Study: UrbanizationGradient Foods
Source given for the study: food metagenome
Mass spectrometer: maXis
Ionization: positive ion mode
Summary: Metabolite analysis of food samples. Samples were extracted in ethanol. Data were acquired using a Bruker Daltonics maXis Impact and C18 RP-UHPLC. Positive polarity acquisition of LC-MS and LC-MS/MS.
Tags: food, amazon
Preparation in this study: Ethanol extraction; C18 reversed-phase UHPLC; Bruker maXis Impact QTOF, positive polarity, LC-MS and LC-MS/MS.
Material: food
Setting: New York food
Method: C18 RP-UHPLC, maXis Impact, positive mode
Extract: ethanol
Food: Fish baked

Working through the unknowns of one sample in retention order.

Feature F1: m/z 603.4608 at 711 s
603.460, Intensität 9999 (precursor)
299.221, Intensität 1172 (C17H31O4+)
494.431, Intensität 967
155.143, Intensität 878 (C10H19O+)
493.427, Intensität 876 (C31H57O4+)
321.203, Intensität 656 (C17H30NaO4+)
515.408, Intensität 577
409.333, Intensität 529
516.410, Intensität 311
601.463, Intensität 294
431.309, Intensität 283
410.344, Intensität 232
355.278, Intensität 207
109.100, Intensität 194 (C8H13+)
Annotation: Tentative composition C35H64NaO6+.

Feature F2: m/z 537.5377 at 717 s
282.279, Intensität 9999 (C18H36NO+)
283.282, Intensität 2035
299.305, Intensität 1975 (C18H39N2O+)
281.295, Intensität 848 (C18H37N2+)
300.311, Intensität 342
537.539, Intensität 248 (precursor)
Annotation: Tentatively N-[2-(hexadecanoylamino)ethyl]hexadecanamide, CCCCCCCCCCCCCCCC(=O)NCCNC(=O)CCCCCCCCCCCCCCC or a related isomer (C34H68N2O2, [M+H]+).
Ranked candidates for C34H68N2O2 [M+H]+: N-[2-(hexadecanoylamino)ethyl]hexadecanamide, CCCCCCCCCCCCCCCC(=O)NCCNC(=O)CCCCCCCCCCCCCCC, p=0.68 | none of these, p=0.32

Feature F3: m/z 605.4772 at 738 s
605.478, Intensität 9999 (precursor)
439.377, Intensität 1047
327.252, Intensität 817 (C19H35O4+)
467.403, Intensität 803
411.347, Intensität 674 (C25H47O4+)
355.285, Intensität 595 (C21H39O4+)
603.412, Intensität 577
603.504, Intensität 438
412.348, Intensität 429
461.367, Intensität 429
349.221, Intensität 365
490.401, Intensität 360
Annotation: Likely formula C35H66O6 ([M+Na]+, ion C35H66NaO6+). This scan alone may not settle the call.

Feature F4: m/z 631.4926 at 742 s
631.492, Intensität 9999 (precursor)
327.251, Intensität 1330
515.406, Intensität 976 (C31H56NaO4+)
349.241, Intensität 958
493.424, Intensität 702
465.399, Intensität 506
Annotation: Tentative composition C37H68NaO6+.

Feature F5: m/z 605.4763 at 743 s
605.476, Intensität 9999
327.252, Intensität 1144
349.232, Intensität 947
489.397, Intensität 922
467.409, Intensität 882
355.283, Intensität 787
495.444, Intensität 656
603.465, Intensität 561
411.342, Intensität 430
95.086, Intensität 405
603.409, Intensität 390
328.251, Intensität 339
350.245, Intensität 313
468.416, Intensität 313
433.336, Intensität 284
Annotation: Composition C35H66NaO6+; not identified further. This scan alone may not settle the call.

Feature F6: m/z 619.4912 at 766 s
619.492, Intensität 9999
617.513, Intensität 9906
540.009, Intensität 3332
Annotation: Composition C36H68NaO6+; not identified further. This scan alone may not settle the call.

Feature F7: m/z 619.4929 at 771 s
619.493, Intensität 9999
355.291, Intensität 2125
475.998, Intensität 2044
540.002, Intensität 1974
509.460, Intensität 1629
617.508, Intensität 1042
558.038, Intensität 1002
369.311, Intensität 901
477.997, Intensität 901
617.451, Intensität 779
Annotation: Composition C36H68NaO6+; not identified further. This scan alone may not settle the call.

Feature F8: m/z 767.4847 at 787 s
195.003, Intensität 9999 (C3H9NaO6P+)
627.537, Intensität 3200
767.484, Intensität 2358 (precursor)
184.073, Intensität 1680 (C9H12O4+•)
573.489, Intensität 1658 (C37H65O4+)
628.538, Intensität 1284
341.305, Intensität 1032 (C21H41O3+)
623.509, Intensität 778
595.477, Intensität 704
196.007, Intensität 560
629.551, Intensität 523
574.489, Intensität 500
226.949, Intensität 472
624.504, Intensität 393
633.516, Intensität 345
765.472, Intensität 328
625.515, Intensität 317
764.181, Intensität 300
764.558, Intensität 294
763.848, Intensität 277
121.100, Intensität 246
158.965, Intensität 243
575.502, Intensität 243
764.525, Intensität 221
330.276, Intensität 218
Annotation: Likely formula C40H73O10P ([M+Na]+, ion C40H73NaO10P+). Likely class: Glycerophospholipids.

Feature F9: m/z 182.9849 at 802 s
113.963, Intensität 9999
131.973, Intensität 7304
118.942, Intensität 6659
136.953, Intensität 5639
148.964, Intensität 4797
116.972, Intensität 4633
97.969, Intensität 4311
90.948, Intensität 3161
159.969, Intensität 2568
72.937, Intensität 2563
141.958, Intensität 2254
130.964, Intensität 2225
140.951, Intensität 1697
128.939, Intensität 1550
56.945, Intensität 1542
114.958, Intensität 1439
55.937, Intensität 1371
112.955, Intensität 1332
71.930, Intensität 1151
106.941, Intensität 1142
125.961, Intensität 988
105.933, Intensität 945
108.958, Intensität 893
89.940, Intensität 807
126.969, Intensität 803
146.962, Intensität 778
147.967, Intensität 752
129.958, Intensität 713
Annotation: Reads as inorganic or metal-containing ion.
